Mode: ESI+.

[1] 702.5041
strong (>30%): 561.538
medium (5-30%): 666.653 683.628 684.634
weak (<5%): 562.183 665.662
Likely formula C38H72NO8P ([M+H]+, ion C38H73NO8P+). This scan alone may not settle the call. Estimated probability 0.93. Retention time: 18.9 min.

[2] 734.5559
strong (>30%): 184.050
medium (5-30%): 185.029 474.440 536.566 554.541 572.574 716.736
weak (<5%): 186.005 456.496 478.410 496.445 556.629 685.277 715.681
Best ion formula, uncertain: C43H76NO8+. This scan alone may not settle the call. Estimated probability 0.86. Retention time: 19.0 min.
Peaks: 184.050: C12H8O2+•; 185.029: C4H9O8+; 474.440: C32H58O2+•; 554.541: C39H70O+•; 572.574: C39H74NO+ (C4H2O7 lost)

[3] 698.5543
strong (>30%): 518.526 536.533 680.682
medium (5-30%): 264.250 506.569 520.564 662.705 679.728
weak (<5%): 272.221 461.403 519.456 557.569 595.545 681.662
Best ion formula, uncertain: C40H76NO8+. This scan alone may not settle the call. Retention time: 19.0 min.

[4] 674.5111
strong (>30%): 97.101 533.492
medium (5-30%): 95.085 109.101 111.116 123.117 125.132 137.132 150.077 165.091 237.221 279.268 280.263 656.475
Likely formula C37H72NO7P ([M+H]+, ion C37H73NO7P+). Estimated probability 0.80. Retention time: 19.0 min.
Peaks: 95.085: C7H11+; 97.101: C7H13+; 109.101: C8H13+; 111.116: C8H15+; 123.117: C9H15+; 125.132: C9H17+; 137.132: C10H17+; 165.091: C10H13O2+; 237.221: C16H29O+; 279.268: C19H35O+; 280.263: C18H34NO+; 533.492: C35H65O3+ (C2H8NO4P lost); 656.475: C37H69O7P+•

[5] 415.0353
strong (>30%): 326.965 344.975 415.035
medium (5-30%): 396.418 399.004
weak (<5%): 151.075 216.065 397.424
Likely inorganic or metal-containing ion. Estimated probability 0.80. Retention time: 19.1 min.

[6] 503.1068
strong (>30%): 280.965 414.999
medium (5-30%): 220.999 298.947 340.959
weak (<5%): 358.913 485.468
Likely inorganic or metal-containing ion. Estimated probability 0.80. Retention time: 19.1 min.

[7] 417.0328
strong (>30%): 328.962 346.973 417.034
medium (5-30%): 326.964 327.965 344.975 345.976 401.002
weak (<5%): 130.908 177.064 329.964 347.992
Likely inorganic or metal-containing ion. Estimated probability 0.80. Retention time: 19.1 min.

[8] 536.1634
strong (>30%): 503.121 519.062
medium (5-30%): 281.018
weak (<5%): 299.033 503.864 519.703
Likely siloxane background ion. This scan alone may not settle the call. Estimated probability 0.93. Retention time: 19.2 min.

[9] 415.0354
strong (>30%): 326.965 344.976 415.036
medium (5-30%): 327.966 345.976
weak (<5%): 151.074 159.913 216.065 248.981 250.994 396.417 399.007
Likely inorganic or metal-containing ion. Estimated probability 0.80. Retention time: 19.2 min.

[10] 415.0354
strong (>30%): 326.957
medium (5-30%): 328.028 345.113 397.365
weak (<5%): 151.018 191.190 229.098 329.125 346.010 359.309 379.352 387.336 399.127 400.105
Likely inorganic or metal-containing ion. This scan alone may not settle the call. Estimated probability 0.78. Retention time: 19.2 min.

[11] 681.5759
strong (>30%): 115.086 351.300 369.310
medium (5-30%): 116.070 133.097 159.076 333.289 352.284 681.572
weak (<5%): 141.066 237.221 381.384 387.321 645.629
Tentatively CCCCCCCCCCCCCC(CC(=O)NC(CCCN)C(=O)O)OC(=O)CC(O)CCCCCCCC1CC1CCCCCC or a related isomer (C40H76N2O6, [M+H]+). Likely class: Carboxylic acids and derivatives. Estimated probability 0.52. Retention time: 19.3 min.
Peaks: 115.086: C5H11N2O+; 116.070: C5H10NO2+; 133.097: C5H13N2O2+; 159.076: C6H11N2O3+; 237.221: C16H29O+; 333.289: C21H37N2O+; 351.300: C21H39N2O2+; 352.284: C21H38NO3+; 369.310: C21H41N2O3+; 387.321: C21H43N2O4+; 681.572: C40H77N2O6+ precursor
Structure candidates for C40H76N2O6 [M+H]+, most likely first: CCCCCCCCCCCCCC(CC(=O)NC(CCCN)C(=O)O)OC(=O)C(O)CCCCCCCCC1CC1CCCCCC 0.30; CCCCCCCCCCCCCC(CC(=O)NC(CCCN)C(=O)O)OC(=O)CC(O)CCCCCCCC1CC1CCCCCC 0.30; something else 0.40

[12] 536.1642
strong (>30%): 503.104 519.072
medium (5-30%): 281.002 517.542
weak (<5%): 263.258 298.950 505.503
Likely siloxane background ion. This scan alone may not settle the call. Estimated probability 0.93. Retention time: 19.3 min.

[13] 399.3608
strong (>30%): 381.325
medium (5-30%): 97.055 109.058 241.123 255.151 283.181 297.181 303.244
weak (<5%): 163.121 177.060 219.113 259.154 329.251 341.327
Ion formula C28H47O+; adduct and structure open. This scan alone may not settle the call. Much of the strong signal is not assigned to this ion. Retention time: 19.4 min.

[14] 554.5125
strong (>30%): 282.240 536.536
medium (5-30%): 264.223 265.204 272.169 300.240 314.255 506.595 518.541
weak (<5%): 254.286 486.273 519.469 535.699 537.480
Best ion formula, uncertain: C34H68NO4+. Much of the strong signal is not assigned to this ion. Retention time: 19.4 min.

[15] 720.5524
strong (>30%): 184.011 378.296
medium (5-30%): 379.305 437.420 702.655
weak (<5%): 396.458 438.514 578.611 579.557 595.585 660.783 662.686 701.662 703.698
Ion formula C39H79NO8P+; adduct and structure open. This scan alone may not settle the call. Retention time: 19.4 min.

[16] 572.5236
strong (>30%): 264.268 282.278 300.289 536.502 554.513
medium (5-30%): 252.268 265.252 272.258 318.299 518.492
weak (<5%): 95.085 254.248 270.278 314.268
A weak lead: Cer 34:0;O4, C34H69NO5, [M+H]+. Estimated probability 0.56. Retention time: 19.5 min.
Peaks: 252.268: C17H34N+; 264.268: C18H34N+; 265.252: C18H33O+; 272.258: C16H34NO2+; 282.278: C18H36NO+; 300.289: C18H38NO2+; 318.299: C18H40NO3+; 518.492: C34H64NO2+ (3 H2O lost); 536.502: C34H66NO3+ (2 H2O lost); 554.513: C34H68NO4+ (H2O lost)

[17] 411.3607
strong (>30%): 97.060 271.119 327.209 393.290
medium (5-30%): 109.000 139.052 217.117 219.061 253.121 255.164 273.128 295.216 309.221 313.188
Ion formula C29H47O+; adduct and structure open. This scan alone may not settle the call. Much of the strong signal is not assigned to this ion. Retention time: 19.5 min.

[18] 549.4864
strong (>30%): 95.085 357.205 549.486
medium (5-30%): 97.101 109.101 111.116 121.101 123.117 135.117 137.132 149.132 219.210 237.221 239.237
Low-mass fragments fit 149.132 C11H17+, 137.132 C10H17+, 135.117 C10H15+, 123.117 C9H15+, 121.101 C9H13+, 111.116 C8H15+, 109.101 C8H13+, 97.101 C7H13+, 95.085 C7H11+. Retention time: 19.5 min.

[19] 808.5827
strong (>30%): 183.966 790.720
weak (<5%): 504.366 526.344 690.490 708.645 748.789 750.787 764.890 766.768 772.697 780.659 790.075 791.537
Best ion formula, uncertain: C46H83NO8P+. This scan alone may not settle the call. Much of the strong signal is not assigned to this ion. Retention time: 19.5 min.

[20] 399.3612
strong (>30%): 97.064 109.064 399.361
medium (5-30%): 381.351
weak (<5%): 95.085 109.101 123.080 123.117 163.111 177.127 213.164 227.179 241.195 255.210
[M+H]+ of C28H46O; best candidate, uncertain: campest-4-en-3-one, CC(C)C(C)CCC(C)C1CCC2C3CCC4=CC(=O)CCC4(C)C3CCC12C. Likely class: Steroids and steroid derivatives. Estimated probability 0.68. Retention time: 19.5 min.
Peaks: 95.085: C7H11+; 97.064: C6H9O+; 109.064: C7H9O+; 109.101: C8H13+; 123.080: C8H11O+; 123.117: C9H15+; 163.111: C11H15O+; 177.127: C12H17O+; 213.164: C16H21+ (C12H26O lost); 227.179: C17H23+ (C11H24O lost); 241.195: C18H25+ (C10H22O lost); 255.210: C19H27+ (C9H20O lost); 381.351: C28H45+ (H2O lost); 399.361: C28H47O+ precursor
Structure candidates for C28H46O [M+H]+, most likely first: campest-4-en-3-one, CC(C)C(C)CCC(C)C1CCC2C3CCC4=CC(=O)CCC4(C)C3CCC12C 0.68; CCC(C)CCCC(C)C1CCC2C3CCC4=CC(=O)CCC4(C)C3CCC12C 0.03; something else 0.29

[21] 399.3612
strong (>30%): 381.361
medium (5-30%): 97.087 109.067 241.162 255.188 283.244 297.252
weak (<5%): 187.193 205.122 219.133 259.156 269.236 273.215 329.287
Ion formula C28H47O+; adduct and structure open. This scan alone may not settle the call. Much of the strong signal is not assigned to this ion. Retention time: 19.5 min.

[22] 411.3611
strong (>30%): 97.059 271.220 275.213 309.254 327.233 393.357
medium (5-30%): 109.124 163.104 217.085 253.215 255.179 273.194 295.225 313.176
Best ion formula, uncertain: C29H47O+. This scan alone may not settle the call. Much of the strong signal is not assigned to this ion. Retention time: 19.6 min.

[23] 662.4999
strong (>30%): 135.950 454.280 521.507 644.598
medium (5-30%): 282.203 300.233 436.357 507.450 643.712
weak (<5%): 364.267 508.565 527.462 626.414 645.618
Likely inorganic or metal-containing ion. This scan alone may not settle the call. Estimated probability 0.78. Retention time: 19.6 min.

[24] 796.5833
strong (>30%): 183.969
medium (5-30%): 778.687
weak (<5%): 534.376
Best ion formula, uncertain: C45H83NO8P+. Much of the strong signal is not assigned to this ion. Retention time: 19.7 min.

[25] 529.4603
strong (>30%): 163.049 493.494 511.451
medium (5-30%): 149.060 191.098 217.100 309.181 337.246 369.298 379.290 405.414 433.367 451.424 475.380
Ion formula C35H61O3+; adduct and structure open. This scan alone may not settle the call. Much of the strong signal is not assigned to this ion. Retention time: 19.8 min.

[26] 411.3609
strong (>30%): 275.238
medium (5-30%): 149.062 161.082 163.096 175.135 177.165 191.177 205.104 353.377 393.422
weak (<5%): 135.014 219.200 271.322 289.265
Ion formula C29H47O+; adduct and structure open. This scan alone may not settle the call. Retention time: 19.8 min.

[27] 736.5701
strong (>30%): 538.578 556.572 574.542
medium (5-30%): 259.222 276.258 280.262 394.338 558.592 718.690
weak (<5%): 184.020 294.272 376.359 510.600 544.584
Ion formula C43H78NO8+; adduct and structure open. This scan alone may not settle the call. Retention time: 19.8 min.

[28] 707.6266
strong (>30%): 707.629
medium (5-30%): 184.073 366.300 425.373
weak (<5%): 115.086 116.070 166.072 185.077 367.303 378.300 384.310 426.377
Candidate ion formulas, none certain: C43H83N2O5+, score 0.76. If C43H83N2O5+: assigned ions: 425.373 C25H49N2O3+, 384.310 C22H42NO4+, 366.300 C22H40NO3+, 116.070 C5H10NO2+. Retention time: 19.8 min.

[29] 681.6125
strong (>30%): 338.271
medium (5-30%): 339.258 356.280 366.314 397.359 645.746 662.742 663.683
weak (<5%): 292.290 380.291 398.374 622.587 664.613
Candidate ion formulas, none certain: C41H81N2O5+, score 0.37. Retention time: 19.9 min.

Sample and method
Source given for the study: soil microbial community
MS platform: LTQ Orbitrap Velos Pro
Treatment: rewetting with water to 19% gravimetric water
Material: arid grassland soil
Method: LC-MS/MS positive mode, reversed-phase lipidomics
Time: 30 min after wet-up
Title: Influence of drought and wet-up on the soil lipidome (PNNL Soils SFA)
